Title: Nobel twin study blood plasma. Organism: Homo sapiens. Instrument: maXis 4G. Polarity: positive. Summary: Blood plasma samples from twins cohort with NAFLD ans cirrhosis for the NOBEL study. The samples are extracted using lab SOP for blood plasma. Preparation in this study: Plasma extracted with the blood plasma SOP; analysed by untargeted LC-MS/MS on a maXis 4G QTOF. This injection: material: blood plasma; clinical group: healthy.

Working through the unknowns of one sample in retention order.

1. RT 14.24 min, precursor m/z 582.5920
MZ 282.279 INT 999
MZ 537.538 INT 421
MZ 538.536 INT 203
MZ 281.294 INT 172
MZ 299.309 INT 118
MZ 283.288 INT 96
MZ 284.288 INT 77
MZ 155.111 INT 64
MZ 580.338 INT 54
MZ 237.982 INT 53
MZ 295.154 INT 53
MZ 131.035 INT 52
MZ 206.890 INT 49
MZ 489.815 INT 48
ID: [M+NH4]+ of C36H72N2O2; a weak lead is N-[2-(hexadecanoylamino)ethyl]octadecanamide, CCCCCCCCCCCCCCCCCC(=O)NCCNC(=O)CCCCCCCCCCCCCCC or something close to it. A better scan would help confirm this.
Candidates for C36H72N2O2 [M+NH4]+, with the chance of each: N-[2-(hexadecanoylamino)ethyl]octadecanamide, CCCCCCCCCCCCCCCCCC(=O)NCCNC(=O)CCCCCCCCCCCCCCC (63%) | something else (37%)
Peaks: 281.294 C18H37N2+ | 282.279 C18H36NO+ | 537.538 C34H69N2O2+

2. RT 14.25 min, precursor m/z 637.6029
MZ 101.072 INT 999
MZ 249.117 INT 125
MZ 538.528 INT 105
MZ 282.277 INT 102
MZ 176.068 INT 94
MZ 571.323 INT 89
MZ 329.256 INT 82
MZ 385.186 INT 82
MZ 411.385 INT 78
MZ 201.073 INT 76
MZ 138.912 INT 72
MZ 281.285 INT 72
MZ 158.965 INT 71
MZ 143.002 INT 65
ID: By mass alone: 101.072 C4H9N2O+. Tentative formulas, best first: C43H77N2O+ (38% of fragment height).

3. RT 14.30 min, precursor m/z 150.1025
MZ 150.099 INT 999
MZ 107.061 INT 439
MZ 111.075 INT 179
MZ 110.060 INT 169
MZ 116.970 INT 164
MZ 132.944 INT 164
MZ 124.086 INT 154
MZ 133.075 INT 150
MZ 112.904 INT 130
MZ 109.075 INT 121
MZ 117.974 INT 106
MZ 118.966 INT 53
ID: Losses from the precursor: NH3 to 133.075. By mass alone: 107.061 C6H7N2+.

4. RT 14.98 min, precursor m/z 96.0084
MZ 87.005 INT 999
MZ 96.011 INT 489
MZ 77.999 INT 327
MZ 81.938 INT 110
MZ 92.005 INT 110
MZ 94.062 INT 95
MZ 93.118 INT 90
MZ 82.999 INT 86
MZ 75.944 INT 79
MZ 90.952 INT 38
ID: Best ion formula, uncertain: C4H2NO2+. May be an in-source fragment. Some main peaks are unassigned, so the spectrum may be mixed.

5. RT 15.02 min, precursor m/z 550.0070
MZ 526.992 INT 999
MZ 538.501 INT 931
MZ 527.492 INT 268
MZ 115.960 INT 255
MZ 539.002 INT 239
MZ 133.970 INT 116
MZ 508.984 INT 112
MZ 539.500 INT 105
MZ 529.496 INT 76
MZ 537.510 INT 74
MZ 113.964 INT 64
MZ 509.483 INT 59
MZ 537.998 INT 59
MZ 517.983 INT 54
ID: Reads as inorganic or metal-containing ion. A better scan would help confirm this.
